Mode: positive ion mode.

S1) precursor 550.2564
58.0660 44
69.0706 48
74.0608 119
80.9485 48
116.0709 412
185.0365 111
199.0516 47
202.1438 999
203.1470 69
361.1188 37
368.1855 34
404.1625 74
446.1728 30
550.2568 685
Fragments with one fitting formula: 116.0709 C5H10NO2+, 74.0608 C3H8NO+. No confident formula. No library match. It comes off at 0.7 min.

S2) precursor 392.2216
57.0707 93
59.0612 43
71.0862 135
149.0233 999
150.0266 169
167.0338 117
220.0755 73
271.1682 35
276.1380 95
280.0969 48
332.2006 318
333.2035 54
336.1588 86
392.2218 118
Likely formula C23H31NO3 ([M+Na]+, ion C23H31NNaO3+). It comes off at 1.3 min.
Peak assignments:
  392.2218 = C23H31NNaO3+ (precursor)
  336.1588 = C19H23NNaO3+ (loss of C4H8)
  332.2006 = C21H27NNaO+ (loss of C2H4O2)
  280.0969 = C15H15NNaO3+
  276.1380 = C17H19NNaO+
  167.0338 = C9H6NNaO+•
  149.0233 = C8H5O3+
  71.0862 = C5H11+
  57.0707 = C4H9+
Structure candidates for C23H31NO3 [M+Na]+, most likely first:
  O=C(C=CC=CCCCCCCc1ccc2c(c1)OCO2)N1CCCCC1: 0.24
  not listed: 0.76

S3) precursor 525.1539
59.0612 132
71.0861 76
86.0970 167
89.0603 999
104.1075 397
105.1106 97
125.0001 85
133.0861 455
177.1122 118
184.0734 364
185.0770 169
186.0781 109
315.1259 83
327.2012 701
Fragments with one fitting formula: 104.1075 C5H14NO+, 89.0603 C4H9O2+, 86.0970 C5H12N+, 71.0861 C5H11+, 59.0612 C2H7N2+. No confident formula. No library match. It comes off at 1.7 min.

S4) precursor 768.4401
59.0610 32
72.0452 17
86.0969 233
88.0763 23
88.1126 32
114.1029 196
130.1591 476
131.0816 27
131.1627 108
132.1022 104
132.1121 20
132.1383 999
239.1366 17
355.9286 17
Fragments with one fitting formula: 132.1383 C7H18NO+, 130.1591 C8H20N+, 86.0969 C5H12N+. No confident formula. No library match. It comes off at 1.7 min.

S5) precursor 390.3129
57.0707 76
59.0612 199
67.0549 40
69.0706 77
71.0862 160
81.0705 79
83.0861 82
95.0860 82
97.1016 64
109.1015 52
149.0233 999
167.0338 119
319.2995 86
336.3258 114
Fragments with one fitting formula: 109.1015 C8H13+, 97.1016 C7H13+, 95.0860 C7H11+, 83.0861 C6H11+, 81.0705 C6H9+, 71.0862 C5H11+, 69.0706 C5H9+, 59.0612 C2H7N2+, 57.0707 C4H9+. No confident formula. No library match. It comes off at 2.0 min.

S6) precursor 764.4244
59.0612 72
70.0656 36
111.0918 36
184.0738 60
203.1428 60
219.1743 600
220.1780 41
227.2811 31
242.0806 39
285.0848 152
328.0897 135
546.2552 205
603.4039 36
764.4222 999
Fragments with one fitting formula: 111.0918 C6H11N2+, 70.0656 C4H8N+, 59.0612 C2H7N2+. No confident formula. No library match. It comes off at 2.6 min.

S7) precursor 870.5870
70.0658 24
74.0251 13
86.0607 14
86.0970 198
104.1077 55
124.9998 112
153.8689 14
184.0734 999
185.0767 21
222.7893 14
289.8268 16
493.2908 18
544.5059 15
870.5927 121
Fragments with one fitting formula: 104.1077 C5H14NO+, 86.0970 C5H12N+. No confident formula. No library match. It comes off at 2.9 min.

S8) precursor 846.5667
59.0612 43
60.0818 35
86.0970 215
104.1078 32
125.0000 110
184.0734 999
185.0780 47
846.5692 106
Tentatively the lipid PC 40:7;O2 (C48H82NO10P, [M+H-H2O]+). It comes off at 4.0 min.
Peak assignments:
  846.5692 = C48H81NO9P+ (precursor)
  125.0000 = C2H6O4P+
  86.0970 = C5H12N+

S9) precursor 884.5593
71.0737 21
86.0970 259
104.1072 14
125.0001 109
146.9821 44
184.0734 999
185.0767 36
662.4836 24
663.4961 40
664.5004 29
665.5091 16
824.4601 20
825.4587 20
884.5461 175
Tentative composition C45H84NNaO12P+. Another ion of the same compound would help confirm this. It comes off at 4.4 min.
Peak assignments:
  146.9821 = C2H5NaO4P+
  86.0970 = C5H12N+

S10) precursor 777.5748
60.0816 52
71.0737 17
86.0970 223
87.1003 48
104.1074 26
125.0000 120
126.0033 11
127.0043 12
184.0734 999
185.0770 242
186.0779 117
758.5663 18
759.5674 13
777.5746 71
Fragments with one fitting formula: 86.0970 C5H12N+, 60.0816 C3H10N+. No confident formula. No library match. It comes off at 4.8 min.

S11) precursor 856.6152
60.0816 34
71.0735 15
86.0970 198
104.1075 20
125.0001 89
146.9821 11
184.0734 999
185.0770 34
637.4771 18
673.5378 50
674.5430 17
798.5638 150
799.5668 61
Tentative composition C49H88NNaO7P+. Another ion of the same compound would help confirm this. It comes off at 5.6 min.
Peak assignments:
  86.0970 = C5H12N+

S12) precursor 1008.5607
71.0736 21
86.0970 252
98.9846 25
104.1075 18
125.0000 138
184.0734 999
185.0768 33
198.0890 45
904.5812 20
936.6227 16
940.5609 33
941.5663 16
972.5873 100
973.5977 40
Precursor loses HCl to 972.5873. Fragments with one fitting formula: 86.0970 C5H12N+. No confident formula. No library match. It comes off at 5.8 min.

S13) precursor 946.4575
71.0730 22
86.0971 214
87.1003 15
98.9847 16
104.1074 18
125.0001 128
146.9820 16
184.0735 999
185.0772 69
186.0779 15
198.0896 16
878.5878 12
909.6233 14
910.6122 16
Tentatively CCCCCCCCCCCCCCCCCC(=O)OCC(COP(=O)([O-])OCC[N+](C)(C)C)OC(=O)CCCCCCCC(Br)C(Br)CCCCCCCC or a related isomer (C44H86Br2NO8P, [M+H]+). It comes off at 6.5 min.
Peak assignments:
  125.0001 = C2H6O4P+
  86.0971 = C5H12N+
Structure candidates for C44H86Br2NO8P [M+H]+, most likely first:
  CCCCCCCCCCCCCCCCCC(=O)OCC(COP(=O)([O-])OCC[N+](C)(C)C)OC(=O)CCCCCCCC(Br)C(Br)CCCCCCCC: 0.67
  not listed: 0.33

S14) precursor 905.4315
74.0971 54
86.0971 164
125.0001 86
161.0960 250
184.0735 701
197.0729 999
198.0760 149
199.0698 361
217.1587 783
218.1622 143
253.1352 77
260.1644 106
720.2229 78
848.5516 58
Fragments with one fitting formula: 86.0971 C5H12N+, 74.0971 C4H12N+. No confident formula. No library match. It comes off at 6.5 min.

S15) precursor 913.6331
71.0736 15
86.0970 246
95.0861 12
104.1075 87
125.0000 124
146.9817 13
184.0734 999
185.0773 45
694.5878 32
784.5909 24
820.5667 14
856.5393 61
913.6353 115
Fragments with one fitting formula: 104.1075 C5H14NO+, 86.0970 C5H12N+. No confident formula. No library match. It comes off at 7.7 min.

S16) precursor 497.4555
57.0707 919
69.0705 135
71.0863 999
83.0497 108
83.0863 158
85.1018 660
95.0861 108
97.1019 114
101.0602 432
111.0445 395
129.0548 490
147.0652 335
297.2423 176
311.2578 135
Ion formula C31H61O4+; adduct and structure open. Class: Fatty Acyls. A better scan would help confirm this. It comes off at 8.2 min.
Peak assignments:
  311.2578 = C19H35O3+
  297.2423 = C18H33O3+
  147.0652 = C6H11O4+
  129.0548 = C6H9O3+
  111.0445 = C6H7O2+
  101.0602 = C5H9O2+
  97.1019 = C7H13+
  95.0861 = C7H11+
  85.1018 = C6H13+
  83.0863 = C6H11+
  83.0497 = C5H7O+
  71.0863 = C5H11+
  69.0705 = C5H9+
  57.0707 = C4H9+

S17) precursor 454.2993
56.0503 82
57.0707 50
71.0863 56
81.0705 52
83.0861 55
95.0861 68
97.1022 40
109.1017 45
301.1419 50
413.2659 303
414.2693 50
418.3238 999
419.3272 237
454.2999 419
Tentative composition C27H46Cl2N+. It comes off at 8.2 min.
Peak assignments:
  454.2999 = C27H46Cl2N+ (precursor)
  418.3238 = C27H45ClN+ (loss of HCl)
  109.1017 = C8H13+
  95.0861 = C7H11+
  83.0861 = C6H11+
  81.0705 = C6H9+
  71.0863 = C5H11+
  57.0707 = C4H9+
  56.0503 = C3H6N+

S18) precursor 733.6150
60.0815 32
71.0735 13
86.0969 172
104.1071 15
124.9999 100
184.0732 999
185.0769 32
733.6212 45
Likely formula C41H85N2O6P ([M+H]+, ion C41H86N2O6P+). A better scan would help confirm this. It comes off at 9.1 min.
Peak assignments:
  733.6212 = C41H86N2O6P+ (precursor)
  124.9999 = C2H6O4P+
  86.0969 = C5H12N+

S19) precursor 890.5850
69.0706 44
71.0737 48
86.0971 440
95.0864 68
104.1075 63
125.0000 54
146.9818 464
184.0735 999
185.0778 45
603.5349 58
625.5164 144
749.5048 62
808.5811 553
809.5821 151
Fragments with one fitting formula: 104.1075 C5H14NO+, 95.0864 C7H11+, 86.0971 C5H12N+. No confident formula. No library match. It comes off at 9.2 min.

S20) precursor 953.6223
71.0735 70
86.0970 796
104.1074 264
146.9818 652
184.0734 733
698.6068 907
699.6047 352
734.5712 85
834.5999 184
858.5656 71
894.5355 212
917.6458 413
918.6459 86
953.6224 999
Precursor loses HCl to 917.6458. Fragments with one fitting formula: 104.1074 C5H14NO+, 86.0970 C5H12N+. No confident formula. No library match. It comes off at 9.5 min.

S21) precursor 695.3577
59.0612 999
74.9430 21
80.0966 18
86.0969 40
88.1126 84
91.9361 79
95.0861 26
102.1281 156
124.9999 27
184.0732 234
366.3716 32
Fragments with one fitting formula: 102.1281 C6H16N+, 88.1126 C5H14N+, 59.0612 C2H7N2+. No confident formula. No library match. It comes off at 10.5 min.

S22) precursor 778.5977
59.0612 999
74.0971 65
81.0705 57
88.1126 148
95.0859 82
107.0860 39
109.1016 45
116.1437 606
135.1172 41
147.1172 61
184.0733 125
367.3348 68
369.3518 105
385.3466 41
Fragments with one fitting formula: 147.1172 C11H15+, 116.1437 C7H18N+, 95.0859 C7H11+, 88.1126 C5H14N+, 81.0705 C6H9+, 74.0971 C4H12N+, 59.0612 C2H7N2+. No confident formula. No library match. It comes off at 10.9 min.

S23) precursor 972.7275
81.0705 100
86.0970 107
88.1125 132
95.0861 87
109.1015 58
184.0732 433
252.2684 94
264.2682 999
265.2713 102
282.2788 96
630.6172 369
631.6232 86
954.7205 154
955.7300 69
Precursor loses H2O to 954.7205. Fragments with one fitting formula: 109.1015 C8H13+, 95.0861 C7H11+, 88.1125 C5H14N+, 86.0970 C5H12N+, 81.0705 C6H9+. No confident formula. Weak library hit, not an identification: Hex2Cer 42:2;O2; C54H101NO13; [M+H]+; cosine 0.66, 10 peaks. It comes off at 10.9 min.

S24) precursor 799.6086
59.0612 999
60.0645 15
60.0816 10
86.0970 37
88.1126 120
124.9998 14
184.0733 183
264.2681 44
Fragments with one fitting formula: 88.1126 C5H14N+, 59.0612 C2H7N2+. No confident formula. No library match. It comes off at 10.9 min.

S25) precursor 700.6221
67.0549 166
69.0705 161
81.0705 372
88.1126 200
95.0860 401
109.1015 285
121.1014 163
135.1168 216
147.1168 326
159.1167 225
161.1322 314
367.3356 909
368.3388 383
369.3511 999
Likely formula C45H78O4 ([M+NH4]+, ion C45H82NO4+). It comes off at 11.0 min.
Peak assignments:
  369.3511 = C27H45+
  367.3356 = C27H43+
  161.1322 = C12H17+
  159.1167 = C12H15+
  147.1168 = C11H15+
  135.1168 = C10H15+
  121.1014 = C9H13+
  109.1015 = C8H13+
  95.0860 = C7H11+
  81.0705 = C6H9+
  69.0705 = C5H9+
  67.0549 = C5H7+

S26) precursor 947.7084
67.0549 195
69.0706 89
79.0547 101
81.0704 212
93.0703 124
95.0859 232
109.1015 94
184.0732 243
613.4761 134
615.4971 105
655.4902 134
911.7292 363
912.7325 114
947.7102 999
Fragments with one fitting formula: 109.1015 C8H13+, 95.0859 C7H11+, 93.0703 C7H9+, 81.0704 C6H9+, 79.0547 C6H7+, 69.0706 C5H9+, 67.0549 C5H7+. No confident formula. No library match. It comes off at 11.3 min.

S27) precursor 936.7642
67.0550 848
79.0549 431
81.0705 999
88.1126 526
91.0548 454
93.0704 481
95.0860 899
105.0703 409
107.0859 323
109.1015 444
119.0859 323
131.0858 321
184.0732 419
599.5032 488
Fragments with one fitting formula: 131.0858 C10H11+, 119.0859 C9H11+, 109.1015 C8H13+, 107.0859 C8H11+, 105.0703 C8H9+, 95.0860 C7H11+, 93.0704 C7H9+, 91.0548 C7H7+, 88.1126 C5H14N+, 81.0705 C6H9+, 79.0549 C6H7+, 67.0550 C5H7+. No confident formula. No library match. It comes off at 11.7 min.

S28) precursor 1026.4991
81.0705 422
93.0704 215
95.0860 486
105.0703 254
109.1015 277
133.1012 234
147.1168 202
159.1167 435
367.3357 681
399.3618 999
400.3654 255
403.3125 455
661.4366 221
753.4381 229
Fragments with one fitting formula: 159.1167 C12H15+, 147.1168 C11H15+, 133.1012 C10H13+, 109.1015 C8H13+, 105.0703 C8H9+, 95.0860 C7H11+, 93.0704 C7H9+, 81.0705 C6H9+. No confident formula. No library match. It comes off at 11.9 min.

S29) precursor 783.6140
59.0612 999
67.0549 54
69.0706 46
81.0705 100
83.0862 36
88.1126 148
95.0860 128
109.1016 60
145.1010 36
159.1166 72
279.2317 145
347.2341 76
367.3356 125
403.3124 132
Fragments with one fitting formula: 159.1166 C12H15+, 109.1016 C8H13+, 95.0860 C7H11+, 88.1126 C5H14N+, 81.0705 C6H9+, 67.0549 C5H7+, 59.0612 C2H7N2+. No confident formula. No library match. It comes off at 11.9 min.

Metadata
Organism: Homo sapiens
Study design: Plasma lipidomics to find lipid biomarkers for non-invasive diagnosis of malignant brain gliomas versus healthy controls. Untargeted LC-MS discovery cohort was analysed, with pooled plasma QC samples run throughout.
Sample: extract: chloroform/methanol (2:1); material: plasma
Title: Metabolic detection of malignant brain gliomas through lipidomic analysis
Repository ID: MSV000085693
